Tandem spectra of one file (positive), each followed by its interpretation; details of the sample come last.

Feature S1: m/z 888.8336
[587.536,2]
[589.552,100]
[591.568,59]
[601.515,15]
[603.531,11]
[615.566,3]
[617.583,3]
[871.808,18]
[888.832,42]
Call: The ion is C57H110NO5+. This ion alone may not settle the call. RT = 656 s

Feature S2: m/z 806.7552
[507.479,18] [C33H63O3+]
[509.492,81] [C33H65O3+]
[519.436,3]
[521.455,9] [C33H61O4+]
[523.465,2]
[533.492,7] [C35H65O3+]
[535.507,62] [C35H67O3+]
[547.467,34]
[549.486,3]
[561.520,100]
[563.541,31] [C37H71O3+]
[589.548,6]
[789.737,17] [C51H97O5+ (NH3 lost)]
[806.760,73] [C51H100NO5+ precursor]
Call: The ion is C51H100NO5+. RT = 628 s

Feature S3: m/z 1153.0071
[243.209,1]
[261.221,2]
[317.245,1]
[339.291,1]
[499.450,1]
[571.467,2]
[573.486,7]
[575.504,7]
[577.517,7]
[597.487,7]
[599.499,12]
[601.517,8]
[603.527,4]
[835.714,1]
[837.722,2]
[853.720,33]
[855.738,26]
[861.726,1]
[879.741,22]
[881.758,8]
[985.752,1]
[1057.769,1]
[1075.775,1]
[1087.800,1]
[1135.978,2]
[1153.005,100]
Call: The ion is C73H134NO8+. RT = 660 s

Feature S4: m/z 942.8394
[315.262,1]
[591.528,1]
[593.543,3]
[599.503,5] [C39H67O4+]
[601.519,5] [C39H69O4+]
[603.528,1]
[605.550,3] [C39H73O4+]
[613.501,1]
[615.534,2] [C40H71O4+]
[617.546,2]
[619.556,2] [C39H73NO4+•]
[619.576,1]
[627.535,2] [C41H71O4+]
[629.550,5] [C41H73O4+]
[631.559,1]
[641.551,5] [C42H73O4+]
[643.566,9] [C42H75O4+]
[645.577,14]
[647.599,2] [C42H79O4+]
[655.560,3]
[657.592,1]
[669.580,1] [C44H77O4+]
[907.809,1] [C60H107O5+ (H2O + NH3 lost)]
[924.890,1]
[925.812,11]
[935.773,1]
[939.809,1]
[942.843,100] [C60H112NO6+ precursor]
Call: The ion is C60H112NO6+. RT = 647 s

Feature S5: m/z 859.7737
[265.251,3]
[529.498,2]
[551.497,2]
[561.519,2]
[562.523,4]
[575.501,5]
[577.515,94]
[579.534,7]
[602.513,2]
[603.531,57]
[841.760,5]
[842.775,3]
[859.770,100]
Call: Tentative composition C55H103O6+. This ion alone may not settle the call. RT = 633 s

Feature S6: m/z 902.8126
[601.515,14] [C37H70NaO4+]
[602.513,3]
[603.531,93] [C37H72NaO4+]
[605.544,13]
[629.551,2]
[885.784,5] [C55H106NaO6+ (NH3 lost)]
[902.810,100] [C55H109NNaO6+ precursor]
Call: Tentative composition C55H109NNaO6+. This ion alone may not settle the call. RT = 657 s

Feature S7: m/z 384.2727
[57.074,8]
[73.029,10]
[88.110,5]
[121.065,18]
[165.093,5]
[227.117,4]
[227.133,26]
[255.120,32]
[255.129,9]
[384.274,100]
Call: Tentative composition C21H38NO5+. A better scan would help confirm this. RT = 658 s

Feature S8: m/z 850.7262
[548.473,3]
[549.485,31] [C35H65O4+]
[550.490,80]
[551.493,81]
[552.505,24]
[553.508,23]
[575.502,26] [C37H67O4+]
[576.505,84]
[577.509,100] [C36H67NO4+•]
[578.521,36]
[579.524,39]
[603.531,5] [C39H71O4+]
[604.536,21]
[605.540,26] [C38H71NO4+•]
[833.749,8]
Call: Tentative composition C55H96NO5+. RT = 618 s

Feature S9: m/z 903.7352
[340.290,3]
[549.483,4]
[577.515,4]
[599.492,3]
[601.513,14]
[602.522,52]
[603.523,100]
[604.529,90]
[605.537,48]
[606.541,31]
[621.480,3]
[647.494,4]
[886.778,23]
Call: The ion is C57H100NaO6+. This ion alone may not settle the call. RT = 616 s

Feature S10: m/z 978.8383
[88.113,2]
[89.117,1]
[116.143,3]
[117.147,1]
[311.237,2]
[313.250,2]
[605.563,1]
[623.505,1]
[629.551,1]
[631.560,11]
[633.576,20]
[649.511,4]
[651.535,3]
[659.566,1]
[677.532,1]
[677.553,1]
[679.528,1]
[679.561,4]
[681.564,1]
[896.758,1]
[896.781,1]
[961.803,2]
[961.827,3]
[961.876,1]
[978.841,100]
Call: Tentative composition C63H110NO6+. The selected precursor is its M+2 isotope peak. RT = 642 s

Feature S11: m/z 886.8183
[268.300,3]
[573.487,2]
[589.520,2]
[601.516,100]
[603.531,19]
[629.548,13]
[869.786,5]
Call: The ion is C57H108NO5+. A better scan would help confirm this. RT = 656 s

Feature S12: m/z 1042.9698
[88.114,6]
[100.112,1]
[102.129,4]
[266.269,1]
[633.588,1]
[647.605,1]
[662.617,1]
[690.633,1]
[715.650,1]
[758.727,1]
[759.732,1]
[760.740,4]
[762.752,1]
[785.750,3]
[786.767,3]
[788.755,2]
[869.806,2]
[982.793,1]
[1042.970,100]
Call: Tentative composition C67H128NO6+. RT = 667 s

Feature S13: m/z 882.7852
[339.291,1] [C21H39O3+]
[553.519,1] [C35H69O4+]
[577.521,1] [C37H69O4+]
[578.522,3]
[579.525,9]
[580.529,13]
[581.532,13]
[582.546,7] [C36H72NO4+]
[583.543,5]
[597.487,3] [C37H66NaO4+]
[599.506,2]
[606.550,3]
[607.558,8]
[608.558,11] [C36H75NNaO4+]
[609.561,7] [C40H74NaO2+]
[625.516,10] [C39H70NaO4+]
[626.521,1]
[865.769,1]
[865.797,1]
[882.787,100] [C55H105NNaO5+ precursor]
Call: The ion is C55H105NNaO5+. This ion alone may not settle the call. RT = 641 s

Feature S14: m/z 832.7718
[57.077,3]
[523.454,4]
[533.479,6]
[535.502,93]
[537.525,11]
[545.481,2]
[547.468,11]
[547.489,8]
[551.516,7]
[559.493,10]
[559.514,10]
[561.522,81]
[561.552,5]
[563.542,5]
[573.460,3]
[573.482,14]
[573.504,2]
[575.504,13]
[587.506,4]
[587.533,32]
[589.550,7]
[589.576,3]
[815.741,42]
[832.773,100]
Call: Tentative composition C53H102NO5+. A better scan would help confirm this. RT = 630 s

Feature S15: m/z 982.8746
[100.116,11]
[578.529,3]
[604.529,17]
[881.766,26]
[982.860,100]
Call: Tentative composition C63H116NO6+. RT = 629 s

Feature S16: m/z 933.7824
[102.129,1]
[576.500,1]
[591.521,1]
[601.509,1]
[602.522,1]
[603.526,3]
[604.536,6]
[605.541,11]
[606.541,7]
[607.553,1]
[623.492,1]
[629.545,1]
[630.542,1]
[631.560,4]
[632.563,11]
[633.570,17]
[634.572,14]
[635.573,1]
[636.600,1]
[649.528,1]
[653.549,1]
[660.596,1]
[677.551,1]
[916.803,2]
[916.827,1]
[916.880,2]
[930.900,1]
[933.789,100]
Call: The ion is C59H106NaO6+. This ion alone may not settle the call. RT = 642 s

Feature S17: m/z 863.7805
[59.063,1]
[265.249,1]
[549.493,1]
[550.489,3]
[551.496,1]
[552.477,1]
[562.495,1]
[563.505,18] [C36H67O4+]
[564.505,28]
[565.507,3]
[566.501,1]
[566.523,2]
[575.508,4]
[576.512,7] [C37H68O4+•]
[576.560,1]
[577.518,5]
[578.523,7]
[579.523,1]
[589.520,4] [C38H69O4+]
[590.523,9]
[591.544,1] [C37H71N2O3+]
[592.531,3] [C37H70NO4+]
[603.536,7] [C39H71O4+]
[604.537,14]
[605.541,1]
[846.745,1]
[846.776,1]
[863.783,100] [C53H103N2O6+ precursor]
Call: Tentative composition C53H103N2O6+. This ion alone may not settle the call. RT = 618 s

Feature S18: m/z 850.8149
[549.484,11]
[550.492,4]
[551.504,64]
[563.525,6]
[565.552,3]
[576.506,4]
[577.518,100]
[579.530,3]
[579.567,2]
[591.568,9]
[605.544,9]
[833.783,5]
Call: Tentative composition C54H108NO5+. RT = 661 s

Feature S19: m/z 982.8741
[315.270,1] [C22H35O+]
[339.289,1] [C21H39O3+]
[369.337,1] [C23H45O3+]
[597.485,4] [C39H65O4+]
[599.498,1]
[601.515,1]
[605.543,1]
[625.514,3]
[631.566,1]
[633.581,11] [C41H77O4+]
[635.595,2] [C41H79O4+]
[653.545,8]
[655.572,1]
[659.597,3] [C43H79O4+]
[661.611,5] [C43H81O4+]
[681.579,2] [C45H77O4+]
[683.596,6] [C45H79O4+]
[685.611,7] [C45H81O4+]
[687.625,6]
[709.611,1] [C47H81O4+]
[947.824,1]
[965.846,15]
[982.875,100] [C63H116NO6+ precursor]
Call: The ion is C63H116NO6+. RT = 657 s

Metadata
Sample origin: Homo sapiens
Study design: Study of how chronic exercise training and an acute exercise session affect metabolic risk factors and adipose tissue in overweight adults. Adipose tissue was sampled before and one hour after a 1 h exercise session. Pooled plasma, lipid standards and experiment pools serve as controls.
Sample: material: subcutaneous adipose tissue; treatment: one hour after acute exercise; method: QTOF positive mode
Title: Metabolomics Workbench ST000777 - GNPS - Metabolic Adaptations to Chronic and Acute Exercise in Overweight Adults (ATX-Study) preliminary data
Accession: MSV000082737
